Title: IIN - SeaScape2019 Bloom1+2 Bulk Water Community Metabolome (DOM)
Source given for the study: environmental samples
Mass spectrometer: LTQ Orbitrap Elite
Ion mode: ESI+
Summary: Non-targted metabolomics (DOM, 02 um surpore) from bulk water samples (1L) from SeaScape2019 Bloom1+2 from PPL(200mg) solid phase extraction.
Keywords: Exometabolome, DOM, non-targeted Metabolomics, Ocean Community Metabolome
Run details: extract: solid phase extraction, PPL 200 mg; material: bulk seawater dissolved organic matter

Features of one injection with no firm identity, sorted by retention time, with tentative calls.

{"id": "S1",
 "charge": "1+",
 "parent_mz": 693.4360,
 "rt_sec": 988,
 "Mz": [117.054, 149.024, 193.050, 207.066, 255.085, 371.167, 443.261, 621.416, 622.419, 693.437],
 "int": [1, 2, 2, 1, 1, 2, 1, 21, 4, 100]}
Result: Best ion formula, uncertain: C33H66NaO13+. Estimated probability 0.62.
Candidates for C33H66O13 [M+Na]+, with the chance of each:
49% CC(O)COC(C)COC(C)COC(C)COC(C)COC(C)COC(C)COC(C)COC(C)COC(C)COCCC(=O)O
51% not listed

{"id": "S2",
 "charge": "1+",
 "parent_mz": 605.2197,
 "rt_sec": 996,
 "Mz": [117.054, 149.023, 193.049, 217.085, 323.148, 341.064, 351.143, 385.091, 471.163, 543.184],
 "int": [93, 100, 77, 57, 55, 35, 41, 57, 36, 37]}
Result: Likely formula C30H36O13 ([M+H]+, ion C30H37O13+). Estimated probability 0.81.

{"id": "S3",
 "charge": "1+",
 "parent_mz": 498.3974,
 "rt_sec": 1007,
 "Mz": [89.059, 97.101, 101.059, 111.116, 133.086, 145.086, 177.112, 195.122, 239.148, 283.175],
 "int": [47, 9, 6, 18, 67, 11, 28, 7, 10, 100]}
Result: Best ion formula, uncertain: C25H56NO8+. Estimated probability 0.67.
Candidates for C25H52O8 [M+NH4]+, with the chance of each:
9% OCCCCCCCCCCCCCOCCOCCOCCOCCOCCOCCO (in silico)
3% CCCCCCCCCCCC(O)COCCOCCOCCOCCOCCOCCO (in silico)
88% not listed

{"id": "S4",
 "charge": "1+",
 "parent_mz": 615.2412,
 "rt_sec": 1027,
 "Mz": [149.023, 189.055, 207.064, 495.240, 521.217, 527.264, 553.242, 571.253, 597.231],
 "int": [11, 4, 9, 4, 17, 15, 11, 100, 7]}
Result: Precursor loses CO2 to 571.253. Likely formula C33H34N4O8 ([M+H]+, ion C33H35N4O8+). Estimated probability 0.77.

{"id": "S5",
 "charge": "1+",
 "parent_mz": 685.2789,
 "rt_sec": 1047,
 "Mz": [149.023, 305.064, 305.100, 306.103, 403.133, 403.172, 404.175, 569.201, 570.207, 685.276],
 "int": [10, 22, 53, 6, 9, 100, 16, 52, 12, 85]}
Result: Candidate ion formulas, none certain: C31H45N2O15+ 0.08.

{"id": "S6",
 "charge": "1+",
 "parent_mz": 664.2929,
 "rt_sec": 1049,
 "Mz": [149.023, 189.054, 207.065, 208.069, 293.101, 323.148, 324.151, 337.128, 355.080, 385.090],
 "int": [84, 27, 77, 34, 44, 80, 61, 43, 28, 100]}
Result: Best ion formula, uncertain: C33H46NO13+. Estimated probability 0.58.

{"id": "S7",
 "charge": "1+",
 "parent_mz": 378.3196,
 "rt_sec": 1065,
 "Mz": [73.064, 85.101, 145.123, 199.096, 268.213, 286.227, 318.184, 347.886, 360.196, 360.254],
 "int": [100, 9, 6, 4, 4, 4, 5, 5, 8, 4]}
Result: Best ion formula, uncertain: C20H44NO5+. Estimated probability 0.83.

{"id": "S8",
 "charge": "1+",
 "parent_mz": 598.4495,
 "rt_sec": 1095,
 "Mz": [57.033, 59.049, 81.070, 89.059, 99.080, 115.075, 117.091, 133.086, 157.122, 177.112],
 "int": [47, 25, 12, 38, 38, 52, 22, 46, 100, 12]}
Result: Likely formula C30H60O10 ([M+NH4]+, ion C30H64NO10+). Estimated probability 0.90.
Candidates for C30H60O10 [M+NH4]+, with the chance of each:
18% C=CCOCC(C)OCC(C)OCC(C)OCC(C)OCC(C)OCC(C)OCC(C)OCC(C)OCC(C)O (in silico)
5% C=CCOC(C)COC(C)COC(C)COC(C)COC(C)COC(C)COC(C)COC(C)COC(C)CO (in silico)
77% not listed

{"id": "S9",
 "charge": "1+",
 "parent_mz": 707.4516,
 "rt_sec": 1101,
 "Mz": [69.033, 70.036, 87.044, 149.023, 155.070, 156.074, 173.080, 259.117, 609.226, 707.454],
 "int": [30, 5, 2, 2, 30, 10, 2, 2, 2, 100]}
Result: Small ions: 155.070 C8H11O3+, 87.044 C4H7O2+, 69.033 C4H5O+.

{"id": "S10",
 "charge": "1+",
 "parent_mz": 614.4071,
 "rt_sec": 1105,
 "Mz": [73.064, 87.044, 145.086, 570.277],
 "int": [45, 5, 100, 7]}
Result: Likely formula C29H56O12 ([M+NH4]+, ion C29H60NO12+). Estimated probability 0.77.

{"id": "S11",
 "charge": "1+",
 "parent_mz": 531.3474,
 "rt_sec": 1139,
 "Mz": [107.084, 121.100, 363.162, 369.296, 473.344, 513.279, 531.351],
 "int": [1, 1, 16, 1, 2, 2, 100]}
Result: Likely formula C26H52O9 ([M+Na]+, ion C26H52NaO9+). A better scan would help confirm this. Estimated probability 0.92.

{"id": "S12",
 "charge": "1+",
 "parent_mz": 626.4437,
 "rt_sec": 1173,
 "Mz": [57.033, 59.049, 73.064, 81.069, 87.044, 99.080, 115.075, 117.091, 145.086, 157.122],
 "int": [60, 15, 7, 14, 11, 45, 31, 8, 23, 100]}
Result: Likely formula C31H60O11 ([M+NH4]+, ion C31H64NO11+). Estimated probability 0.84.

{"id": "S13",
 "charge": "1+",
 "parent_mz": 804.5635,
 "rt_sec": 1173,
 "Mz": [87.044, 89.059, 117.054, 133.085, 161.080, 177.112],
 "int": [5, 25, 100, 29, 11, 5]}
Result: Best ion formula, uncertain: C39H82NO15+. Estimated probability 0.69.

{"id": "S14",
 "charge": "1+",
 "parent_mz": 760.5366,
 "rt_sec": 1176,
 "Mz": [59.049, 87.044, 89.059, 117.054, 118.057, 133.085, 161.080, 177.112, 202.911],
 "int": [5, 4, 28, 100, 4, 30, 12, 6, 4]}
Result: [M+NH4]+ of C37H74O14; a weak lead is CCCCCCCCCCCCOCCOCCOCCOCCOCCOCCOCCOCCOCCOCCOCCOCC(=O)OC or something close to it. Class: Carboxylic acids and derivatives. Estimated probability 0.50.
Candidates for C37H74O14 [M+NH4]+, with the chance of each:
31% CCCCCCCCCCCCOCCOCCOCCOCCOCCOCCOCCOCCOCCOCCOCCOCC(=O)OC
69% not listed

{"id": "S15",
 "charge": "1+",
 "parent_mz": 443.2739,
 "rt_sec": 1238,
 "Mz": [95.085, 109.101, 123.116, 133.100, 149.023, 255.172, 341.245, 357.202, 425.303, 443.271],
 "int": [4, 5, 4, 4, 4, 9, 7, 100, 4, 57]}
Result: Small ions: 109.101 C8H13+. Candidate ion formulas, none certain: C20H44O8P+ 0.12.
